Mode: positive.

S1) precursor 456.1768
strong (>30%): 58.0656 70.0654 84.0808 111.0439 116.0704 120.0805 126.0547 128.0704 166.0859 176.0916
Likely formula C23H25N3O7 ([M+H]+, ion C23H26N3O7+). Confidence 0.74. Retention 0.6 min.
Fragment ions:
  m/z 176.0916 C7H14NO4+
  m/z 166.0859 C9H12NO2+
  m/z 128.0704 C6H10NO2+
  m/z 126.0547 C6H8NO2+
  m/z 120.0805 C8H10N+
  m/z 116.0704 C5H10NO2+
  m/z 111.0439 C6H7O2+
  m/z 84.0808 C5H10N+
  m/z 70.0654 C4H8N+
  m/z 58.0656 C3H8N+
Structure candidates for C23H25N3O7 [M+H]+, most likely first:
  CCOC(=O)c1cccc(NC(=O)NC2COC3C(OC(=O)Nc4ccccc4)COC23)c1 (0.39)
  CNCC1Oc2ncc(C=Cc3ccccc3)cc2C(=O)N(C(CO)C(=O)O)CC1C(=O)O (in silico) (0.05)
  none of these (0.56)

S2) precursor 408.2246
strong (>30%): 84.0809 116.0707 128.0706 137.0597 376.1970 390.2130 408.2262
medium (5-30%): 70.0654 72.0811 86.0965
Neutral losses: H2O to 390.2130, CH4O to 376.1970. Formula candidates: C18H34NO9+ 0.57. Under C18H34NO9+: assigned ions: 390.2130 C18H32NO8+, 376.1970 C17H30NO8+, 137.0597 C8H9O2+, 128.0706 C6H10NO2+, 116.0707 C5H10NO2+, 86.0965 C5H12N+, 84.0809 C5H10N+, 72.0811 C4H10N+, 70.0654 C4H8N+. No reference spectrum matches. Retention 0.5 min.

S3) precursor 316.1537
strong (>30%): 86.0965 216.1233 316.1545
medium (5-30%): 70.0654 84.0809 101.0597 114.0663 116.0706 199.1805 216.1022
Formula candidates: C18H22NO4+ 0.80. If right, neutral C18H21NO4, [M+H]+. Under C18H22NO4+: peaks explained: 216.1233 C10H18NO4+, 216.1022 C13H14NO2+, 116.0706 C5H10NO2+, 101.0597 C5H9O2+, 86.0965 C5H12N+, 84.0809 C5H10N+, 70.0654 C4H8N+. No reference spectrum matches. Retention 1.4 min.

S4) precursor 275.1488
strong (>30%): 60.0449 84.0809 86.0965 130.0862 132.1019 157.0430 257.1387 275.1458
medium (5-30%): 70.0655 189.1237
Neutral losses: H2O to 257.1387. Fragments with one fitting formula: 86.0965 C5H12N+, 84.0809 C5H10N+, 70.0655 C4H8N+, 60.0449 C2H6NO+. No confident formula. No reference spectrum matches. Retention 0.8 min.

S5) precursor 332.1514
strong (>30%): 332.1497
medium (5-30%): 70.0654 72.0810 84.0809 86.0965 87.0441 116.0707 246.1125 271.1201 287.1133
Fragments with one fitting formula: 116.0707 C5H10NO2+, 87.0441 C4H7O2+, 86.0965 C5H12N+, 84.0809 C5H10N+, 72.0810 C4H10N+, 70.0654 C4H8N+. No confident formula. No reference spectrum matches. Retention 0.7 min.

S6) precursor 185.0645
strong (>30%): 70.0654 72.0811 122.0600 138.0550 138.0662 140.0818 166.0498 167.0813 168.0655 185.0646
No confident formula. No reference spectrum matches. Retention 0.3 min.

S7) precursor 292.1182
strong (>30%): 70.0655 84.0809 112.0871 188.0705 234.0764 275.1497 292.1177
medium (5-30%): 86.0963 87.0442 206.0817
Ion formula probably C15H18NO5+. This ion alone may not settle the call. Confidence 0.55. Retention 0.9 min.
Fragment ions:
  m/z 292.1177 precursor
  m/z 234.0764 C12H12NO4+ (C3H6O lost)
  m/z 206.0817 C11H12NO3+ (C4H6O2 lost)
  m/z 188.0705 C11H10NO2+ (C4H8O3 lost)
  m/z 87.0442 C4H7O2+
  m/z 86.0963 C5H12N+
  m/z 84.0809 C5H10N+
  m/z 70.0655 C4H8N+

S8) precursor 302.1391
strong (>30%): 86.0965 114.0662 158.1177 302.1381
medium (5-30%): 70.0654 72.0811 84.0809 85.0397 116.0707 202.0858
Fragments with one fitting formula: 116.0707 C5H10NO2+, 86.0965 C5H12N+, 85.0397 C3H5N2O+, 84.0809 C5H10N+, 72.0811 C4H10N+, 70.0654 C4H8N+. No confident formula. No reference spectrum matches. Retention 1.1 min.

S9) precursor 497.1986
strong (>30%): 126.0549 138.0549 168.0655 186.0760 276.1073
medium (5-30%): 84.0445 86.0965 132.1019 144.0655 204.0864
[M+H]+ of C19H32N2O13; probably (NAG)(NAM)-None, CC(=O)NC1C(OC2C(CO)OC(O)C(NC(C)=O)C2OC(C)C(=O)O)OC(CO)C(O)C1O or a near isomer. Likely class: Organooxygen compounds. Confidence 0.74. Retention 0.4 min.
Fragment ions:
  m/z 276.1073 C11H18NO7+
  m/z 204.0864 C8H14NO5+
  m/z 186.0760 C8H12NO4+
  m/z 168.0655 C8H10NO3+
  m/z 144.0655 C6H10NO3+
  m/z 138.0549 C7H8NO2+
  m/z 132.1019 C6H14NO2+
  m/z 126.0549 C6H8NO2+
  m/z 86.0965 C5H12N+
  m/z 84.0445 C4H6NO+
Structure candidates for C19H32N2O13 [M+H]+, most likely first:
  (NAG)(NAM)-None, CC(=O)NC1C(OC2C(CO)OC(O)C(NC(C)=O)C2OC(C)C(=O)O)OC(CO)C(O)C1O (0.23)
  beta-MurNAc-(1->4)-GlcpNAc, CC(=O)NC1C(O)OC(CO)C(OC2OC(CO)C(O)C(OC(C)C(=O)O)C2NC(C)=O)C1O (0.15)
  none of these (0.62)

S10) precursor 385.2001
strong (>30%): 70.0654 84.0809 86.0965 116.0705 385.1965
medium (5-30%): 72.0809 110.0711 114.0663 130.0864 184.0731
Fragments with one fitting formula: 116.0705 C5H10NO2+, 86.0965 C5H12N+, 84.0809 C5H10N+, 72.0809 C4H10N+, 70.0654 C4H8N+. No confident formula. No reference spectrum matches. Retention 1.0 min.

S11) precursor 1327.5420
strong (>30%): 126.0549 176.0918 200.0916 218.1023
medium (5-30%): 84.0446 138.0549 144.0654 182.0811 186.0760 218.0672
Fragments with one fitting formula: 144.0654 C6H10NO3+, 84.0446 C4H6NO+. No confident formula. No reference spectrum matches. Retention 0.5 min.

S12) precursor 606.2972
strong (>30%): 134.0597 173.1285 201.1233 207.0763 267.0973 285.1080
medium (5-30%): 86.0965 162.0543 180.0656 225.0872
Fragments with one fitting formula: 86.0965 C5H12N+. No confident formula. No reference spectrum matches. Retention 1.0 min.

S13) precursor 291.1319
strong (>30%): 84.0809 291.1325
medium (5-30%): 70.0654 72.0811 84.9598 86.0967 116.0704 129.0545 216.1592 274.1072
Ion formula probably C15H19N2O4+. This scan alone may not settle the call. Confidence 0.76. Retention 1.3 min.
Fragment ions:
  m/z 291.1325 precursor
  m/z 274.1072 C15H16NO4+ (NH3 lost)
  m/z 129.0545 C6H9O3+ (C9H10N2O lost)
  m/z 116.0704 C5H10NO2+ (C10H9NO2 lost)
  m/z 86.0967 C5H12N+
  m/z 84.0809 C5H10N+
  m/z 72.0811 C4H10N+
  m/z 70.0654 C4H8N+

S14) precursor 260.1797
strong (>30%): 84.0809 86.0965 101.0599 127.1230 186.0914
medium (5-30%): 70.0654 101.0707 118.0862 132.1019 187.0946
Fragments with one fitting formula: 127.1230 C7H15N2+, 101.0707 C4H9N2O+, 86.0965 C5H12N+, 84.0809 C5H10N+, 70.0654 C4H8N+. No confident formula. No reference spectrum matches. Retention 0.8 min.

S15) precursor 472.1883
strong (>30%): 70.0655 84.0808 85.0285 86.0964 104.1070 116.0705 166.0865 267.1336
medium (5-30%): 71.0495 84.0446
Fragments with one fitting formula: 116.0705 C5H10NO2+, 104.1070 C5H14NO+, 86.0964 C5H12N+, 85.0285 C4H5O2+, 84.0808 C5H10N+, 84.0446 C4H6NO+, 70.0655 C4H8N+. Formula candidates: C25H31NO6P+ 0.12. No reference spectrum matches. Retention 0.8 min.

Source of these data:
Species: Mus musculus
MS platform: Q Exactive
Study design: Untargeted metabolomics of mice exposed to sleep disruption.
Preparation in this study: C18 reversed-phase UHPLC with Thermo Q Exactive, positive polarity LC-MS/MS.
Strain: C57BL/6N
Method: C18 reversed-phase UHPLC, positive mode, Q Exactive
Treatment: sleep disruption (group not specified)
Project: ONR MouseStudy
Tags: Sleep disruption
